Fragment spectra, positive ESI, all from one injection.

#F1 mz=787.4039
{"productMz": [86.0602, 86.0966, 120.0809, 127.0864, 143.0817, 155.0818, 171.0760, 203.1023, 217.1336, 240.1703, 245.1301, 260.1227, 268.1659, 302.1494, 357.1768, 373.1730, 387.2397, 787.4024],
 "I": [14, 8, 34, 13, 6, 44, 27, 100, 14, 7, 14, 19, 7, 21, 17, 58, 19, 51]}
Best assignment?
Low-mass fragments fit 171.0760 C7H11N2O3+, 155.0818 C7H11N2O2+, 143.0817 C6H11N2O2+, 127.0864 C6H11N2O+, 120.0809 C8H10N+, 86.0966 C5H12N+, 86.0602 C4H8NO+. Possible markers: 120.0809 (phenylalanine immonium). Eluted at 2.5 min.

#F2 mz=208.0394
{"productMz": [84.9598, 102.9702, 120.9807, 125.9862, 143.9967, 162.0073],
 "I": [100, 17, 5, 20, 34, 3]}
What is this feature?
Reads as calcium adduct ion (CaC7H10N3O2+). Estimated probability 0.80. Eluted at 4.0 min.

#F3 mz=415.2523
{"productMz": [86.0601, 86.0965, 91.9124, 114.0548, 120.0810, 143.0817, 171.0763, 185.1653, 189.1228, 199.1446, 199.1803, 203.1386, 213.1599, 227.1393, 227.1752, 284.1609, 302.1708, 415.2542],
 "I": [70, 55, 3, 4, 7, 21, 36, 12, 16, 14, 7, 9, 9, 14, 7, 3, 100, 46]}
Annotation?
Low-mass fragments fit 171.0763 C7H11N2O3+, 143.0817 C6H11N2O2+, 120.0810 C8H10N+, 86.0965 C5H12N+, 86.0601 C4H8NO+. Possible markers: 86.0965 (leucine or isoleucine immonium). Eluted at 2.3 min.

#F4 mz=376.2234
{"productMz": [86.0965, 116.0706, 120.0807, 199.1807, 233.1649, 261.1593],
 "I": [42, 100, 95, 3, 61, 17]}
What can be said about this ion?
[M+H]+ of C20H29N3O4; a weak lead is Leu-Phe-Pro, CC(C)CC(N)C(=O)NC(Cc1ccccc1)C(=O)N1CCCC1C(=O)O or something close to it. Likely class: Carboxylic acids and derivatives. Estimated probability 0.52. Eluted at 2.4 min.
Candidates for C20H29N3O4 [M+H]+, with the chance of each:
- Leu-Phe-Pro, CC(C)CC(N)C(=O)NC(Cc1ccccc1)C(=O)N1CCCC1C(=O)O 25%
- Ile-Phe-Pro, CCC(C)C(N)C(=O)NC(Cc1ccccc1)C(=O)N1CCCC1C(=O)O 9%
- Phe-Leu-Pro, CC(C)CC(NC(=O)C(N)Cc1ccccc1)C(=O)N1CCCC1C(=O)O 4%
- Phe-Ile-Pro, CCC(C)C(NC(=O)C(N)Cc1ccccc1)C(=O)N1CCCC1C(=O)O 4%
- not listed 58%
Peak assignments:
- 261.1593 C15H21N2O2+ (C5H9NO2 lost)
- 233.1649 C14H21N2O+ (C6H9NO3 lost)
- 120.0807 C8H10N+
- 116.0706 C5H10NO2+
- 86.0965 C5H12N+

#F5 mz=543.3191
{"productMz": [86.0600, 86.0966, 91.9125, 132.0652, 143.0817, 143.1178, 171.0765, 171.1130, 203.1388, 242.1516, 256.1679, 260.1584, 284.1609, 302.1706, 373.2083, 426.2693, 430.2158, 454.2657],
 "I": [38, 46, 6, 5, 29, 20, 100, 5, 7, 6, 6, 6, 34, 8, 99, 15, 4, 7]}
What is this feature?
Low-mass fragments fit 171.0765 C7H11N2O3+, 143.1178 C7H15N2O+, 143.0817 C6H11N2O2+, 86.0966 C5H12N+, 86.0600 C4H8NO+. Possible markers: 86.0966 (leucine or isoleucine immonium). Eluted at 2.3 min.

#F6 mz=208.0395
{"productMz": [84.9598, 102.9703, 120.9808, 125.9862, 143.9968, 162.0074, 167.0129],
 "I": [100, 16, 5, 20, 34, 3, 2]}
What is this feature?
Reads as calcium adduct ion (CaC7H10N3O2+). Estimated probability 0.80. Eluted at 4.1 min.

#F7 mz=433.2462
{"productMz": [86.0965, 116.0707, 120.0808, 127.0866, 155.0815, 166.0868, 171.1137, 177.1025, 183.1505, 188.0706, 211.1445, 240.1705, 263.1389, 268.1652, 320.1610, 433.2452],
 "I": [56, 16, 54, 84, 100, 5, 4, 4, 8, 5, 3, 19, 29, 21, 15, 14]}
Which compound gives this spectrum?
Tentative composition C22H33N4O5+. This ion alone may not settle the call. Estimated probability 0.62. Eluted at 2.6 min.
Peak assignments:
- 433.2452 C22H33N4O5+ (precursor)
- 320.1610 C16H22N3O4+ (C6H11NO lost)
- 268.1652 C13H22N3O3+ (C9H11NO2 lost)
- 263.1389 C14H19N2O3+ (C8H14N2O2 lost)
- 240.1705 C12H22N3O2+ (C10H11NO3 lost)
- 188.0706 C11H10NO2+
- 171.1137 C8H15N2O2+
- 166.0868 C9H12NO2+
- 155.0815 C7H11N2O2+
- 127.0866 C6H11N2O+
- 120.0808 C8H10N+
- 116.0707 C5H10NO2+
- 86.0965 C5H12N+

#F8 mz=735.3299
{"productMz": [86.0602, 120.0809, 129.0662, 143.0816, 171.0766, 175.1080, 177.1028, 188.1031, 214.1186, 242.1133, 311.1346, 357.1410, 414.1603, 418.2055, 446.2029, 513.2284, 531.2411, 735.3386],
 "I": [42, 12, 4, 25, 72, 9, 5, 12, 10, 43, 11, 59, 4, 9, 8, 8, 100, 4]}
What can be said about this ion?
Ion C32H47N8O12+, likely [M+H]+ of C32H46N8O12; structure open. Estimated probability 0.80. Eluted at 2.2 min.
Candidates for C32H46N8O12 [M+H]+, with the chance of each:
- CC(NC(=O)CNC(=O)C1CC(O)CN1C(=O)C(Cc1ccccc1)NC(=O)CN)C(=O)NC(CC(=O)O)C(=O)NCC(=O)NC(C(=O)O)C(C)C (in silico) 14%
- not listed 86%
Peak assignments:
- 735.3386 C32H47N8O12+ (precursor)
- 531.2411 C21H35N6O10+
- 242.1133 C10H16N3O4+
- 214.1186 C9H16N3O3+
- 188.1031 C7H14N3O3+
- 177.1028 C10H13N2O+
- 175.1080 C7H15N2O3+
- 171.0766 C7H11N2O3+
- 143.0816 C6H11N2O2+
- 120.0809 C8H10N+
- 86.0602 C4H8NO+

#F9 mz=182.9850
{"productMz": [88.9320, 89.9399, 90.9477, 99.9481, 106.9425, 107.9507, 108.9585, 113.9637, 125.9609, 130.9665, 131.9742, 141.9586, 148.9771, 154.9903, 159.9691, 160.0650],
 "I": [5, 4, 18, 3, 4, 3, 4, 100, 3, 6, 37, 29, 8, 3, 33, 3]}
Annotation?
Likely inorganic or metal-containing ion. Estimated probability 0.80. Eluted at 4.1 min.

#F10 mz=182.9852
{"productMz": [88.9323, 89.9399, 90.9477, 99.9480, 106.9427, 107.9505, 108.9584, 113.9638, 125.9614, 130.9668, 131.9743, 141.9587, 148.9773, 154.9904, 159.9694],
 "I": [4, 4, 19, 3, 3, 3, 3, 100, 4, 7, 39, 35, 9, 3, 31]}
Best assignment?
Likely inorganic or metal-containing ion. Estimated probability 0.80. Eluted at 3.7 min.

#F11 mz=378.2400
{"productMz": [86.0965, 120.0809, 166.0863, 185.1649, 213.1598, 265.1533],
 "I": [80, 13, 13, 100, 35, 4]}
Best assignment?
[M+H]+ of C20H31N3O4; a weak lead is Ile-Val-Phe, CCC(C)C(N)C(=O)NC(C(=O)NC(Cc1ccccc1)C(=O)O)C(C)C or something close to it. Likely class: Polypeptides. Estimated probability 0.52. Eluted at 2.7 min.
Candidates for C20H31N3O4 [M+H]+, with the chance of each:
- Ile-Val-Phe, CCC(C)C(N)C(=O)NC(C(=O)NC(Cc1ccccc1)C(=O)O)C(C)C 13%
- Leu-Val-Phe, CC(C)CC(N)C(=O)NC(C(=O)NC(Cc1ccccc1)C(=O)O)C(C)C 10%
- Val-Leu-Phe, CC(C)CC(NC(=O)C(N)C(C)C)C(=O)NC(Cc1ccccc1)C(=O)O 7%
- Val-Ile-Phe, CCC(C)C(NC(=O)C(N)C(C)C)C(=O)NC(Cc1ccccc1)C(=O)O 6%
- not listed 64%
Peak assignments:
- 213.1598 C11H21N2O2+ (C9H11NO2 lost)
- 185.1649 C10H21N2O+ (C10H11NO3 lost)
- 166.0863 C9H12NO2+
- 120.0809 C8H10N+
- 86.0965 C5H12N+

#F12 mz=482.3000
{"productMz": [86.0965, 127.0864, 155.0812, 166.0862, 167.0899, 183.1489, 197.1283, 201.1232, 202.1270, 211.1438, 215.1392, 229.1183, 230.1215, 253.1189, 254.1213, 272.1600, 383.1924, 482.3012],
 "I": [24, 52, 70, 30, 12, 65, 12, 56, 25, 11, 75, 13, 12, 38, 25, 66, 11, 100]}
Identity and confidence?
Low-mass fragments fit 155.0812 C7H11N2O2+, 127.0864 C6H11N2O+, 86.0965 C5H12N+. Possible markers: 86.0965 (leucine or isoleucine immonium). Eluted at 2.4 min.

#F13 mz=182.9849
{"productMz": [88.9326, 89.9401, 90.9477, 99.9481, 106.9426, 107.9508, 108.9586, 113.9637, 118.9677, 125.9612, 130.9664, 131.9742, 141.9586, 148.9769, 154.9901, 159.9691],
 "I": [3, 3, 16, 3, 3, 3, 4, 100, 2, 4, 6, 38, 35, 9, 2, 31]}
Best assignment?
Likely inorganic or metal-containing ion. Estimated probability 0.80. Eluted at 3.8 min.

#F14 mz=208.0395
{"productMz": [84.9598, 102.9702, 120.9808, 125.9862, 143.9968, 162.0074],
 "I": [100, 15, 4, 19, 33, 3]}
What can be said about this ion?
Reads as calcium adduct ion (CaC7H10N3O2+). Estimated probability 0.80. Eluted at 3.1 min.

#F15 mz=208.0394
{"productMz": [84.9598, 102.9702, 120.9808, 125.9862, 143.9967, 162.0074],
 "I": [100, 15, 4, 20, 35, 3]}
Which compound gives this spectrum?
Reads as calcium adduct ion (CaC7H10N3O2+). Estimated probability 0.80. Eluted at 4.1 min.

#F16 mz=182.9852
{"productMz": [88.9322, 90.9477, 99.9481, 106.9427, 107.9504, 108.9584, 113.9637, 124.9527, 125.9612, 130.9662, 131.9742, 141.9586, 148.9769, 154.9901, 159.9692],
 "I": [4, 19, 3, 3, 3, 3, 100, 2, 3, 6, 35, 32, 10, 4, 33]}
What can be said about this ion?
Likely inorganic or metal-containing ion. Estimated probability 0.80. Eluted at 3.9 min.

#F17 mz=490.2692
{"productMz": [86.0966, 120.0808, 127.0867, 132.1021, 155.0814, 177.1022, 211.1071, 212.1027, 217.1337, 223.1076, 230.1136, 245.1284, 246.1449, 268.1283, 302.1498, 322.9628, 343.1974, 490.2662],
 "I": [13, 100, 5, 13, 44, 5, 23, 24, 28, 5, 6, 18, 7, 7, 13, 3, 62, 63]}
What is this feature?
Low-mass fragments fit 155.0814 C7H11N2O2+, 132.1021 C6H14NO2+, 127.0867 C6H11N2O+, 120.0808 C8H10N+, 86.0966 C5H12N+. Possible markers: 120.0808 (phenylalanine immonium). Formula candidates: C21H40N5O6S+ 0.14. Eluted at 2.7 min.

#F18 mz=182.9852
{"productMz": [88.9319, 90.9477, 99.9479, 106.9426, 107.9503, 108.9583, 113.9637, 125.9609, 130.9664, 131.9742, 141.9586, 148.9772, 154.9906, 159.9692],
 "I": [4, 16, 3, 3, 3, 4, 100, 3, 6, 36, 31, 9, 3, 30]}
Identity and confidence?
Likely inorganic or metal-containing ion. Estimated probability 0.80. Eluted at 4.0 min.

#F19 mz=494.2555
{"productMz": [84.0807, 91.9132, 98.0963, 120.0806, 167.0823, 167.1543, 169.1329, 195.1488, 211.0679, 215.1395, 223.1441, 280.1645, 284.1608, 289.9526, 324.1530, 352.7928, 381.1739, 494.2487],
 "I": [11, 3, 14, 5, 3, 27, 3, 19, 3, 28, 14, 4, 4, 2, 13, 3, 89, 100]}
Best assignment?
Low-mass fragments fit 167.1543 C10H19N2+, 120.0806 C8H10N+, 98.0963 C6H12N+, 84.0807 C5H10N+. Eluted at 2.5 min.

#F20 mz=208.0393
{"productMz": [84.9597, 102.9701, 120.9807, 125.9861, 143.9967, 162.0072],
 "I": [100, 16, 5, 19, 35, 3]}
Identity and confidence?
Reads as calcium adduct ion (CaC7H10N3O2+). Estimated probability 0.80. Eluted at 3.8 min.

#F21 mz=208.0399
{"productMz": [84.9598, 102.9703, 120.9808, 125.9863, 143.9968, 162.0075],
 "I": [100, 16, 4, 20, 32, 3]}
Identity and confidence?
Reads as calcium adduct ion (CaC7H10N3O2+). Estimated probability 0.80. Eluted at 3.6 min.

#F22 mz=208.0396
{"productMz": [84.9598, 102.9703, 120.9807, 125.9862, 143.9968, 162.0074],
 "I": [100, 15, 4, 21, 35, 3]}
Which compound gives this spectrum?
Reads as calcium adduct ion (CaC7H10N3O2+). Estimated probability 0.80. Eluted at 3.5 min.

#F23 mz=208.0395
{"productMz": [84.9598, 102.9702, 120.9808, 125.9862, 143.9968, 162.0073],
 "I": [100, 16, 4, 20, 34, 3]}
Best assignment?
Reads as calcium adduct ion (CaC7H10N3O2+). Estimated probability 0.80. Eluted at 3.2 min.

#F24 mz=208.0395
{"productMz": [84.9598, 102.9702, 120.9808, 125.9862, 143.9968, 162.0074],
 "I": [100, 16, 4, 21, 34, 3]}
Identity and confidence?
Reads as calcium adduct ion (CaC7H10N3O2+). Estimated probability 0.80. Eluted at 3.3 min.

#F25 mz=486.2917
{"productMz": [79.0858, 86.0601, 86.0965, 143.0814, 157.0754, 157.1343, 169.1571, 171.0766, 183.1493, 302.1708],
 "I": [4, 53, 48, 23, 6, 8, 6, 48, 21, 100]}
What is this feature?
Low-mass fragments fit 171.0766 C7H11N2O3+, 157.0754 C10H9N2+, 143.0814 C6H11N2O2+, 86.0965 C5H12N+, 86.0601 C4H8NO+. Possible markers: 86.0965 (leucine or isoleucine immonium). Formula candidates: C22H40N5O7+ 0.15. Eluted at 2.4 min.

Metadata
Source: Pseudomonas sp. 1606
Instrument: Q Exactive
Preparation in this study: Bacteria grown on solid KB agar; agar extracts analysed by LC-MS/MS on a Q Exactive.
Sample metadata: time: 48 h
Project: Pseud Bac interaction
Keywords: Bacterial interactions
